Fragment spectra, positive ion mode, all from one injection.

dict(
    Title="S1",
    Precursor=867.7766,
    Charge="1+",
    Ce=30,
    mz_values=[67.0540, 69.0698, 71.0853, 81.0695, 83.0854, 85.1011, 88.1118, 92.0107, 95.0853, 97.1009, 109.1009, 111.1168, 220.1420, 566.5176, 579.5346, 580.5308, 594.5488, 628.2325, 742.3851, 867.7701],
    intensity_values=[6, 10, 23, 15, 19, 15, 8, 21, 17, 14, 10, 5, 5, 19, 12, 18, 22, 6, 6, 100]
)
Low-mass fragments fit 111.1168 C8H15+, 109.1009 C8H13+, 97.1009 C7H13+, 95.0853 C7H11+, 88.1118 C5H14N+, 85.1011 C6H13+, 83.0854 C6H11+, 81.0695 C6H9+, 71.0853 C5H11+, 69.0698 C5H9+, 67.0540 C5H7+. Observed at 27.4 min.

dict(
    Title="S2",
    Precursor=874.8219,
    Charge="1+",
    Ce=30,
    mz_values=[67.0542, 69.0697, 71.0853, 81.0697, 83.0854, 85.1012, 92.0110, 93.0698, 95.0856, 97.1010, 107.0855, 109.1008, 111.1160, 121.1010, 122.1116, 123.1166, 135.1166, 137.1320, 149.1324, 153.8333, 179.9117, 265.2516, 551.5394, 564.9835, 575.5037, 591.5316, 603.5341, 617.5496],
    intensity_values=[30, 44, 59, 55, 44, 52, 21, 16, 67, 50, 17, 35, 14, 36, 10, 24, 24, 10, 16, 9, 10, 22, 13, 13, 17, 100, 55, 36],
    ion=["C5H7+", "C5H9+", "C5H11+", "C6H9+", "C6H11+", "C6H13+", "", "C7H9+", "C7H11+", "C7H13+", "C8H11+", "C8H13+", "C8H15+", "C9H13+", "", "C9H15+", "C10H15+", "C10H17+", "C11H17+", "", "", "C18H33O+", "C36H71O3+", "", "C37H67O4+", "C38H71O4+", "C39H71O4+", "C40H73O4+"]
)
Ion formula probably C56H108NO5+. Observed at 27.4 min.

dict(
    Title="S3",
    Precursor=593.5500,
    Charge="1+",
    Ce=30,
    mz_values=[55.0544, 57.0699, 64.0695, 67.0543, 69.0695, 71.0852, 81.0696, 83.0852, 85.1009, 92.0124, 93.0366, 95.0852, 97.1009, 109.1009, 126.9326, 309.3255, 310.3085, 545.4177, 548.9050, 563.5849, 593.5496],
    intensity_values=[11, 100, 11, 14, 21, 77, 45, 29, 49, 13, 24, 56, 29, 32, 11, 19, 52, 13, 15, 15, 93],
    ion=["C4H7+", "C4H9+", "", "C5H7+", "C5H9+", "C5H11+", "C6H9+", "C6H11+", "C6H13+", "", "", "C7H11+", "C7H13+", "C8H13+", "", "", "", "", "", "", "C38H73O4+ (precursor)"]
)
Ion formula probably C38H73O4+. Observed at 27.4 min.

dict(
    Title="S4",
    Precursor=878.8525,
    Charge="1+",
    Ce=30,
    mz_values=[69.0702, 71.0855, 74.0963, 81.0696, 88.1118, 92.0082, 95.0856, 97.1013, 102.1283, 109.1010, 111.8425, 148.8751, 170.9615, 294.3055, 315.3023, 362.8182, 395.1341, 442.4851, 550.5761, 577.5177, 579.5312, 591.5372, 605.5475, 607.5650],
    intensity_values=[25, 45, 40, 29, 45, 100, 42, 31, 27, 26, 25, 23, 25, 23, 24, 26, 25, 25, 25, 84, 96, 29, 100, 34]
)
Ion formula probably C56H112NO5+. Observed at 27.5 min.

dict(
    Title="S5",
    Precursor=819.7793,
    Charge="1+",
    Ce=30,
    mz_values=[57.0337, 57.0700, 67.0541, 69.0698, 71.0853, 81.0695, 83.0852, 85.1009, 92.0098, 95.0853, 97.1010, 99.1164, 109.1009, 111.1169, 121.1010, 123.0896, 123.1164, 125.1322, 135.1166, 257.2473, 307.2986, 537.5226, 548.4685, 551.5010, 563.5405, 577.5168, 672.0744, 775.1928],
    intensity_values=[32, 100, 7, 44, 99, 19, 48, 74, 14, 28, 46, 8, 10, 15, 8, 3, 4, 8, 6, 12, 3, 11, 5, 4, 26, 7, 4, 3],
    ion=["C3H5O+", "C4H9+", "C5H7+", "C5H9+", "C5H11+", "C6H9+", "C6H11+", "C6H13+", "", "C7H11+", "C7H13+", "C7H15+", "C8H13+", "C8H15+", "C9H13+", "", "C9H15+", "C9H17+", "C10H15+", "C16H33O2+", "", "C35H69O3+", "", "C35H67O4+", "", "C37H69O4+", "", ""]
)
Ion C53H103O5+, likely [M+H]+ of C53H102O5; structure open. (p = 0.80). Observed at 27.5 min.

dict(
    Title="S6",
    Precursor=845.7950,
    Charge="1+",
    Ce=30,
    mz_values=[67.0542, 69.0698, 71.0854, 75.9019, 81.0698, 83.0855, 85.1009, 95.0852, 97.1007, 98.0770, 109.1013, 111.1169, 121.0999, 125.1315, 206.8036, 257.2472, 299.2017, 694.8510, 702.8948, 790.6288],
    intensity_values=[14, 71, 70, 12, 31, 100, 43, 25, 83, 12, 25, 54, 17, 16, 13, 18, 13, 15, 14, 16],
    ion=["C5H7+", "C5H9+", "C5H11+", "", "C6H9+", "C6H11+", "C6H13+", "C7H11+", "C7H13+", "", "C8H13+", "C8H15+", "C9H13+", "C9H17+", "", "C16H33O2+", "", "", "", ""]
)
Ion formula probably C55H105O5+. (p = 0.71). Observed at 27.3 min.

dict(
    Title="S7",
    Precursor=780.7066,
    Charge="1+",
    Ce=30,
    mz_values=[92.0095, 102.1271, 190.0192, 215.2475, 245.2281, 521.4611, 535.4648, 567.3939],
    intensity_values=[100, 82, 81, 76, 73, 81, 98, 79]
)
Ion formula probably C48H94NO6+. Observed at 27.4 min.

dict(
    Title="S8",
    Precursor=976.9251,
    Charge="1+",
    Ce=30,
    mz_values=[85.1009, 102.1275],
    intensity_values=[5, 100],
    ion=["C6H13+", ""]
)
Ion formula probably C62H122NO6+. (p = 0.77). Observed at 27.4 min.

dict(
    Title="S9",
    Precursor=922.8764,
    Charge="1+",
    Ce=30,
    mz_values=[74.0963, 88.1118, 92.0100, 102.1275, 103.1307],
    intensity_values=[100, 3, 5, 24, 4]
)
Low-mass fragments fit 102.1275 C6H16N+, 74.0963 C4H12N+. Observed at 27.5 min.

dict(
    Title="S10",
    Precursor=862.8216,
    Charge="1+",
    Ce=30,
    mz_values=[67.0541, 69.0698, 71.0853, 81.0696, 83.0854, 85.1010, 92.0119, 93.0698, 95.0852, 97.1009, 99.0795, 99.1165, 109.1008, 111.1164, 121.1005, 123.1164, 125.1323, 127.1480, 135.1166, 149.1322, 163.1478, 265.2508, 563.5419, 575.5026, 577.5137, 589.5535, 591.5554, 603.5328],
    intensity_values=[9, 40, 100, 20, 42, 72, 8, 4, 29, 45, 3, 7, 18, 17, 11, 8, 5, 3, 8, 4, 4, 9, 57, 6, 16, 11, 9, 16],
    ion=["C5H7+", "C5H9+", "C5H11+", "C6H9+", "C6H11+", "C6H13+", "", "C7H9+", "C7H11+", "C7H13+", "", "C7H15+", "C8H13+", "C8H15+", "C9H13+", "C9H15+", "C9H17+", "", "C10H15+", "C11H17+", "", "", "", "", "", "C39H73O3+", "", ""]
)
Ion formula probably C55H108NO5+. Observed at 27.5 min.

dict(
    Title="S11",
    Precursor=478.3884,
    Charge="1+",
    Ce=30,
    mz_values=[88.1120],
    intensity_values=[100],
    ion=["C5H14N+"]
)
Ion formula probably C29H52NO4+. (p = 0.81). Observed at 27.4 min.

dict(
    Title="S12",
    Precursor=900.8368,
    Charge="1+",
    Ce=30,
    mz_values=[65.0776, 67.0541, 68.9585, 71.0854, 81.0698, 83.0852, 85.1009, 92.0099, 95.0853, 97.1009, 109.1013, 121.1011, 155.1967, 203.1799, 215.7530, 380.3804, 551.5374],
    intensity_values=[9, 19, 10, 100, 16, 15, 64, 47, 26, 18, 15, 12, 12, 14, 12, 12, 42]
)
Low-mass fragments fit 121.1011 C9H13+, 109.1013 C8H13+, 97.1009 C7H13+, 95.0853 C7H11+, 85.1009 C6H13+, 83.0852 C6H11+, 81.0698 C6H9+, 71.0854 C5H11+, 67.0541 C5H7+. Observed at 27.5 min.

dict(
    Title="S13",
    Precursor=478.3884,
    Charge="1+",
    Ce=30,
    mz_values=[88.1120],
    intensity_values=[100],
    ion=["C5H14N+"]
)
Ion formula probably C29H52NO4+. (p = 0.81). Observed at 27.5 min.

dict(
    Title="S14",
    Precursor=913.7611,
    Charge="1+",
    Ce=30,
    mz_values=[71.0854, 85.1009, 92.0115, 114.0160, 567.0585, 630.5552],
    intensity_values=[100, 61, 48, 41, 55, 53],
    ion=["C5H11+", "C6H13+", "", "", "", "C41H74O4+•"]
)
Ion formula probably C56H106KO6+. Observed at 27.5 min.

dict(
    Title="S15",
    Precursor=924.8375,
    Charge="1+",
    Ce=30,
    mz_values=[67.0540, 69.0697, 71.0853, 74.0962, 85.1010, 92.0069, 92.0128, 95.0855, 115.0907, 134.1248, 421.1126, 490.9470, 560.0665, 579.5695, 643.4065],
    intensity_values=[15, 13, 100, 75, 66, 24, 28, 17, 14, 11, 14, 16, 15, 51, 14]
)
Low-mass fragments fit 95.0855 C7H11+, 85.1010 C6H13+, 74.0962 C4H12N+, 71.0853 C5H11+, 69.0697 C5H9+, 67.0540 C5H7+. Observed at 27.5 min.

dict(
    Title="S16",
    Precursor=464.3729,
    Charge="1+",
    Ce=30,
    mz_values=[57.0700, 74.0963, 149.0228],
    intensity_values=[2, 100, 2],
    ion=["", "C4H12N+", ""]
)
Ion formula probably C28H50NO4+. (p = 0.78). Observed at 27.3 min.

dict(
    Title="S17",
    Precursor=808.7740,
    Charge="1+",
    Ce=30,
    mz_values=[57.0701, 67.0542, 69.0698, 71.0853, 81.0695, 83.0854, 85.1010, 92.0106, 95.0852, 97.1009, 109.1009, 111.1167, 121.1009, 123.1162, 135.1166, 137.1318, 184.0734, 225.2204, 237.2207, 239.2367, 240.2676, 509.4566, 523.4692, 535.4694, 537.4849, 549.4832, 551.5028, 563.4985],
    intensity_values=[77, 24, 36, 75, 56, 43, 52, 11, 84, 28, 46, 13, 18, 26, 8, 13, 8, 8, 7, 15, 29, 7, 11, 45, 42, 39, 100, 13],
    ion=["C4H9+", "C5H7+", "C5H9+", "C5H11+", "C6H9+", "C6H11+", "C6H13+", "", "C7H11+", "C7H13+", "C8H13+", "C8H15+", "C9H13+", "C9H15+", "C10H15+", "C10H17+", "", "C15H29O+", "C16H29O+", "C16H31O+", "C16H34N+", "C32H61O4+", "C33H63O4+", "", "C34H65O4+", "", "C35H67O4+", ""]
)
Ion formula probably C51H102NO5+. (p = 0.68). Observed at 27.3 min.

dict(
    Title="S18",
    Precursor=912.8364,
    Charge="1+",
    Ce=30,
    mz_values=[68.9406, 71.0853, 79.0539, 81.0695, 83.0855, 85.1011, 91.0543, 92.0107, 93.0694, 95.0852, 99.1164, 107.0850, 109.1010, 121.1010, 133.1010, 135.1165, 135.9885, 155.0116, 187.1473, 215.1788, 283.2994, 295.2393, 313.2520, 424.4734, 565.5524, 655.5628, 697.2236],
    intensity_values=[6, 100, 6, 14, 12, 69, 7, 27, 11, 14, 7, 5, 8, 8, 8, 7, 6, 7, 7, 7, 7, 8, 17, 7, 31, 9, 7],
    ion=["", "C5H11+", "C6H7+", "C6H9+", "C6H11+", "C6H13+", "C7H7+", "", "C7H9+", "C7H11+", "C7H15+", "C8H11+", "C8H13+", "C9H13+", "C10H13+", "C10H15+", "", "", "C14H19+", "C16H23+", "C19H39O+", "", "C22H33O+", "", "C37H73O3+", "C43H75O4+", ""]
)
Ion formula probably C59H110NO5+. Another ion of the same compound would help confirm this. (p = 0.89). Observed at 27.4 min.

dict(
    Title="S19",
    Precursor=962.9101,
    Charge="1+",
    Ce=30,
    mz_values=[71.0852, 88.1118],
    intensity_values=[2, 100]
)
Ion formula probably C61H120NO6+. (p = 0.83). Observed at 27.4 min.

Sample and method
Organism: Mus musculus
MS platform: Thermo Q Exactive Orbitrap
Run details: strain: 3T3-L1; dose: 100 uM; material: differentiated adipocytes (cultured cells); time: 96 h; treatment: odd-chain fatty acid mix (FA 15:0, FA 17:0); genotype: wild type
Project: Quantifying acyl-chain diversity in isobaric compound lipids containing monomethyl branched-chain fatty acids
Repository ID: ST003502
